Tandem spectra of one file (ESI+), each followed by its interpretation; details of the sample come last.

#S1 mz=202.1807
- Major (>10%): 84.0816 [C5H10N+ tetrahydropyridinium (piperidine type)] / 85.0288 [C4H5O2+] / 85.0650 [C5H9O+] / 102.0911 [C5H12NO+] / 164.9309 / 202.1795 [precursor]
- Minor (<10%): 81.0701 [C6H9+] / 103.0941 / 123.1178 [C9H15+ (C2H9NO2 lost)] / 144.1028 [C7H14NO2+ (C4H10 lost)]
-> Likely 4-Hydroxy-1-(2-hydroxyethyl)-2,2,6,6-tetramethylpiperidine, CC1(C)CC(O)CC(C)(C)N1CCO (C11H23NO2, [M+H]+). tR 18 s.
Chance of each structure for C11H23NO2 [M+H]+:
0.77 4-Hydroxy-1-(2-hydroxyethyl)-2,2,6,6-tetramethylpiperidine, CC1(C)CC(O)CC(C)(C)N1CCO
0.03 1-hydroxy-2,2,6-trimethyl-6-propylpiperidin-4-ol, CCCC1(C)CC(O)CC(C)(C)N1O
0.20 something else

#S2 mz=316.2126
- Major (>10%): 81.0708 [C6H9+] / 84.0808 [C5H10N+] / 102.0918 [C5H12NO+] / 115.0392 [C5H7O3+] / 123.1185 / 128.1075 [C7H14NO+] / 149.0596 [C9H9O2+] / 316.2128 [precursor]
- Minor (<10%): 95.0852 / 103.0930 / 105.0340
-> Ion C16H30NO5+, likely [M+H]+ of C16H29NO5; structure open. Class: Fatty Acyls. tR 140 s.
Chance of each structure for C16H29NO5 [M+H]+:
0.11 COC(=O)CCC(=O)OCCN1C(C)(C)CC(O)CC1(C)C
0.03 CC1(C)CC(OC(=O)CCCC(=O)O)CC(C)(C)N1CCO (in silico)
0.03 COC(=O)CCC(=O)OC1CC(C)(C)N(CCO)C(C)(C)C1 (in silico)
0.83 something else

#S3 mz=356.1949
- Major (>10%): 271.1419 [C14H20N2NaO2+ (C4H7NO lost)] / 356.1964 [precursor]
- Minor (<10%): 164.1083 [C10H14NO+] / 244.1214 / 272.1463
-> Ion C18H27N3NaO3+, likely [M+Na]+ of C18H27N3O3; structure open. Another ion of the same compound would help confirm this. tR 178 s.

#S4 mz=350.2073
- Major (>10%): 84.0812 [C5H10N+] / 99.0441 [C5H7O2+] / 102.0920 [C5H12NO+] / 123.1168 [C9H15+] / 143.0938 / 145.0497 [C6H9O4+] / 159.0644 / 202.1078 [C9H16NO4+] / 203.1107 / 216.1235 [C10H18NO4+] / 250.1546 / 324.2180
- Minor (<10%): 81.0709 [C6H9+] / 115.0413
-> Ion C18H28N3O4+, likely [M+H]+ of C18H27N3O4; structure open. This scan alone may not settle the call. tR 189 s.
Chance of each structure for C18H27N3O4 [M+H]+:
0.05 Leu-Ala-Phe, CC(C)CC(N)C(=O)NC(C)C(=O)NC(Cc1ccccc1)C(=O)O
0.05 Phe-Ala-Ile, CCC(C)C(NC(=O)C(C)NC(=O)C(N)Cc1ccccc1)C(=O)O
0.04 Phe-Ile-Ala, CCC(C)C(NC(=O)C(N)Cc1ccccc1)C(=O)NC(C)C(=O)O
0.03 Ala-Phe-Leu, CC(C)CC(NC(=O)C(Cc1ccccc1)NC(=O)C(C)N)C(=O)O
0.03 Phe-Leu-Ala, CC(C)CC(NC(=O)C(N)Cc1ccccc1)C(=O)NC(C)C(=O)O
0.80 something else

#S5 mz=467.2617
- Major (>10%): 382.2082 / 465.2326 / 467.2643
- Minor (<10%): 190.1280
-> Best ion formula, uncertain: C24H36N4NaO4+. This scan alone may not settle the call. tR 200 s.

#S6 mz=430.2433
- Major (>10%): 123.1171 [C9H15+] / 159.0664 [C7H11O4+ (*CCOC(=O)CCC(=O)OC)] / 216.1235 [C10H18NO4+] / 217.1273 / 430.2439 [precursor]
- Minor (<10%): 81.0694 [C6H9+] / 95.0857 / 99.0426 / 102.0914 [C5H12NO+] / 115.0382 / 160.0691 / 176.0921 / 242.1400 [C12H20NO4+] / 243.1396
-> Likely COC(=O)CCC(=O)OCCN1C(C)(C)CC(OC(=O)CCC(=O)OC)CC1(C)C (C21H35NO8, [M+H]+). Class: Carboxylic acids and derivatives. tR 203 s.
Chance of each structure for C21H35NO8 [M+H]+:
0.78 COC(=O)CCC(=O)OCCN1C(C)(C)CC(OC(=O)CCC(=O)OC)CC1(C)C
0.22 something else

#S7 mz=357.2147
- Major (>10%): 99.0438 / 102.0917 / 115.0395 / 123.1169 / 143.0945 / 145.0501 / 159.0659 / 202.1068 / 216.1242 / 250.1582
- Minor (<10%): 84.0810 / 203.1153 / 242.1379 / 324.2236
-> Likely magnesium adduct ion: MgC17H34N2O2Cl+. tR 206 s.

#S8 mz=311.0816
- Major (>10%): 92.0495 [C6H6N+ (*c1ccc(N)cc1)] / 108.0445 [C6H6NO+] / 156.0116 [C6H6NO2S+ (*S(=O)(=O)c1ccc(N)cc1)] / 156.0771 [C6H10N3O2+ (*Nc1cc(OC)nc(OC)n1)] / 245.1035 [C12H13N4O2+ (H2O2S lost)] / 311.0819 [precursor]
- Minor (<10%): 127.0499 / 141.0541 / 154.0606 / 155.0693 / 157.0805 / 173.0590 / 218.0220 / 230.0803
-> Likely Sulfadimethoxine, COc1cc(NS(=O)(=O)c2ccc(N)cc2)nc(OC)n1 (C12H14N4O4S, [M+H]+). Class: Benzene and substituted derivatives. tR 228 s.
Chance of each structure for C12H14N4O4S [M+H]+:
0.79 Sulfadimethoxine, COc1cc(NS(=O)(=O)c2ccc(N)cc2)nc(OC)n1
0.09 sulphamoprine, COc1cc(OC)nc(NS(=O)(=O)c2ccc(N)cc2)n1
0.05 Sulfadoxine, COc1ncnc(NS(=O)(=O)c2ccc(N)cc2)c1OC
0.07 something else

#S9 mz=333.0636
- Major (>10%): 156.0779 / 333.0630 [precursor]
- Minor (<10%): 108.0456 [C6H6NO+] / 127.0493 / 214.9190 / 230.0493 [C9H12NO4S+] / 331.2149
-> Ion C12H14N4NaO4S+, likely [M+Na]+ of C12H14N4O4S; structure open. This scan alone may not settle the call. tR 232 s.
Chance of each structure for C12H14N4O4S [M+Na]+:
0.30 Sulfadoxine, COc1ncnc(NS(=O)(=O)c2ccc(N)cc2)c1OC
0.07 Sulfadimethoxine, COc1cc(NS(=O)(=O)c2ccc(N)cc2)nc(OC)n1
0.63 something else

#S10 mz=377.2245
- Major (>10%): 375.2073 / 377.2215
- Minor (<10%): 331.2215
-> Best ion formula, uncertain: C24H29N2O2+. This scan alone may not settle the call. tR 300 s.

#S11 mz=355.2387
- Major (>10%): 98.0609 [C5H8NO+] / 124.0765 [C7H10NO+] / 129.0698 [C10H9+] / 131.0865 [C10H11+] / 157.1027 / 159.1178 [C12H15+] / 160.1218 / 185.1338 [C14H17+] / 186.1332 / 270.1855 [C18H24NO+ (C4H7NO lost)] / 355.2385 [precursor]
- Minor (<10%): 112.0775 / 138.0900 / 144.0890
-> Best ion formula, uncertain: C22H31N2O2+. tR 305 s.

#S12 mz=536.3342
- Major (>10%): 104.1069 [C5H14NO+] / 184.0740 / 518.3240 [C26H49NO7P+ (H2O lost)]
- Minor (<10%): 86.0961 / 105.1118 / 125.0016 / 145.1036 / 185.0782 / 186.0788 / 258.1096 / 500.3107 / 501.3219 / 519.3292 / 520.3326
-> Ion C26H51NO8P+, likely [M+H]+ of C26H50NO8P; structure open. Class: Glycerophospholipids. tR 312 s.

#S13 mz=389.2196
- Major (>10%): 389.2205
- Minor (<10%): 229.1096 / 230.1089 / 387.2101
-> Best ion formula, uncertain: C23H30N2NaO2+. This scan alone may not settle the call. tR 319 s.

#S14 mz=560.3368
- Major (>10%): 104.1076 [C5H14NO+] / 184.0738 / 542.3246 [C28H49NO7P+ (H2O lost)]
- Minor (<10%): 86.0974 / 91.0562 / 125.0011 [C2H6O4P+] / 185.0777 / 186.0813 / 258.1093 / 501.2535 / 503.2068 / 524.3138 / 543.3284 / 544.3400
-> Ion C28H51NO8P+, likely [M+H]+ of C28H50NO8P; structure open. Class: Glycerophospholipids. tR 325 s.

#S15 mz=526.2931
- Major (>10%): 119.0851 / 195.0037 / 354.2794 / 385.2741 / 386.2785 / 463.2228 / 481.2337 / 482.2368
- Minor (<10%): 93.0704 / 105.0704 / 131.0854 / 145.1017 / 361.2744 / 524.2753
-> Best ion formula, uncertain: C27H45NO7P+. tR 371 s.

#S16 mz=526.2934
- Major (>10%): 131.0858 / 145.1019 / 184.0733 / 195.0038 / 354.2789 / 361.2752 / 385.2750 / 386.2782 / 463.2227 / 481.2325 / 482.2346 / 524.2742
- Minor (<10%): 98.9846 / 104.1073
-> Best ion formula, uncertain: C27H45NO7P+. tR 373 s.

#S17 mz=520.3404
- Major (>10%): 104.1073 [C5H14NO+] / 146.9823 / 184.0740 / 313.2748 [C19H37O3+] / 459.2485 / 520.3410 [precursor]
- Minor (<10%): 86.0975 [C5H12N+] / 125.0001 [C2H6O4P+] / 185.0772 / 314.2798 / 337.2720 / 460.2519 / 502.3295 [C26H49NO6P+ (H2O lost)] / 518.3224
-> Tentatively the lipid LPC 18:2 (C26H50NO7P, [M+H]+). tR 377 s.

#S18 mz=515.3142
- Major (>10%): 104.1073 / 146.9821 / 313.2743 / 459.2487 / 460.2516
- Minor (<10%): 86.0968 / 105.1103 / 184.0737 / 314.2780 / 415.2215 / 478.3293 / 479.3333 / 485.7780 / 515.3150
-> Small ions: 104.1073 C5H14NO+, 86.0968 C5H12N+. Often a marker: 104.1073 (choline); isomers are possible. tR 385 s.

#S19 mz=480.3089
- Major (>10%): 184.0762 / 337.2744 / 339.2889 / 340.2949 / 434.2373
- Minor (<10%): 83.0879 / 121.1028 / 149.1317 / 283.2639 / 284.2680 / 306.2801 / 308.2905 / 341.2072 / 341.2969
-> The ion is C23H47NO7P+. tR 388 s.

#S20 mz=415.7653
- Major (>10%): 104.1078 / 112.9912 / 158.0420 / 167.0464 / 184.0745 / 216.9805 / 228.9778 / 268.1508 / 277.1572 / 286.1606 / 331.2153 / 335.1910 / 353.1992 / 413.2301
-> Small ions: 104.1078 C5H14NO+. Often a marker: 104.1078 (choline); isomers are possible. tR 389 s.

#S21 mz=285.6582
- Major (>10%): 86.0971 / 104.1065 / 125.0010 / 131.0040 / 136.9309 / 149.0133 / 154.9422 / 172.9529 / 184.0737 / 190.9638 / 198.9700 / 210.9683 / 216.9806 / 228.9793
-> Likely inorganic or metal-containing ion. This scan alone may not settle the call. tR 390 s.

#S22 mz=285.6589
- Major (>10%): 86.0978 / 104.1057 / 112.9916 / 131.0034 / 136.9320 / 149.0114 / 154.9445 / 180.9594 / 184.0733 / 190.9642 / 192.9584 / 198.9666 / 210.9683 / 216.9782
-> Likely inorganic or metal-containing ion. This scan alone may not settle the call. tR 390 s.

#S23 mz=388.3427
- Major (>10%): 114.0919 [C6H12NO+] / 132.1023 [C6H14NO2+] / 283.2636 [C18H35O2+] / 284.2666 / 388.3423 [precursor]
- Minor (<10%): 70.0646 / 83.0876 / 85.1049 / 88.0757 [C4H10NO+] / 133.1047 / 150.1131 [C6H16NO3+] / 285.2690 / 286.2720
-> [M+H]+ of C22H45NO4; probably 2-[bis(2-hydroxyethyl)amino]ethyl hexadecanoate, CCCCCCCCCCCCCCCC(=O)OCCN(CCO)CCO or a near isomer. Class: Fatty Acyls. tR 402 s.
Chance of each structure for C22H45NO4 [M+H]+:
0.71 2-[bis(2-hydroxyethyl)amino]ethyl hexadecanoate, CCCCCCCCCCCCCCCC(=O)OCCN(CCO)CCO
0.29 something else

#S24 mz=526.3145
- Major (>10%): 184.0733 / 339.2905 [C21H39O3+] / 341.3065 [C21H41O3+] / 342.3099
- Minor (<10%): 95.0865 [C7H11+] / 104.1100 / 109.1001 / 155.0097 / 173.0208 [C3H10O6P+] / 283.2643 / 285.2802 [C18H37O2+] / 343.3159 / 354.3007 [C21H40NO3+] / 471.2880
-> Tentatively the lipid LPS 18:0 (C24H48NO9P, [M+H]+). tR 409 s.

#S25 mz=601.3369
- Major (>10%): 155.0116 [C3H8O5P+] / 341.3057 [C21H41O3+] / 342.3098
- Minor (<10%): 85.1014 / 98.9854 / 109.1002 / 173.0204 / 184.0745 / 261.0377 / 267.2707 / 283.2605 / 335.0771 / 343.3124 / 421.2733
-> Tentatively the lipid LPI 18:0 (C27H53O12P, [M+H]+). This scan alone may not settle the call. tR 414 s.

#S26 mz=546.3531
- Major (>10%): 120.9666 / 146.9819 [C2H5NaO4P+] / 184.0759 / 207.9987 [C3H8NNaO6P+] / 341.3059 [C21H41O3+] / 342.3101 / 443.2534 [C21H41NaO6P+] / 461.2647 [C21H43NaO7P+ (C5H11N lost)] / 462.2697 / 487.2795 [C23H45NaO7P+ (C3H9N lost)] / 488.2862 / 546.3567 [precursor]
- Minor (<10%): 86.0970 [C5H12N+] / 230.0686
-> Likely the lipid LPC 18:0 (C26H54NO7P, [M+Na]+). tR 415 s.

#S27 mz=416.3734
- Major (>10%): 297.2798 [C19H37O2+] / 298.2832 / 416.3756 [precursor]
- Minor (<10%): 85.0276 / 184.0726 / 299.2868
-> Best ion formula, uncertain: C24H50NO4+. tR 423 s.
Chance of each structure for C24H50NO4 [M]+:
0.11 CCCCCCCCCCCCCCCCC(=O)OCC[N+](C)(CCO)CCO (in silico)
0.89 something else

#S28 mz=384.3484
- Major (>10%): 283.2639 [C18H35O2+] / 284.2674 / 384.3469 [precursor]
-> Best ion formula, uncertain: C23H46NO3+. tR 425 s.

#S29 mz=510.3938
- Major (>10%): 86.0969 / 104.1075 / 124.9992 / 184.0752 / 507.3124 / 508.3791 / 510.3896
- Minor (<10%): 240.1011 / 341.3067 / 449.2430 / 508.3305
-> Small ions: 104.1075 C5H14NO+, 86.0969 C5H12N+. Often a marker: 104.1075 (choline); isomers are possible. tR 435 s.

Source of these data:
Species: Mus musculus
MS platform: impact
Preparation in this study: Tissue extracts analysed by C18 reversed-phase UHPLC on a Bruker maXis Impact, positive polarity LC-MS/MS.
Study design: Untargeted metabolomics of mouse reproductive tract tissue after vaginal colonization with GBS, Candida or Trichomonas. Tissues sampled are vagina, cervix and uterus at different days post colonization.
Material: uterus
Treatment: Trichomonas colonization
Method: C18 RP-UHPLC positive maXis Impact
Repository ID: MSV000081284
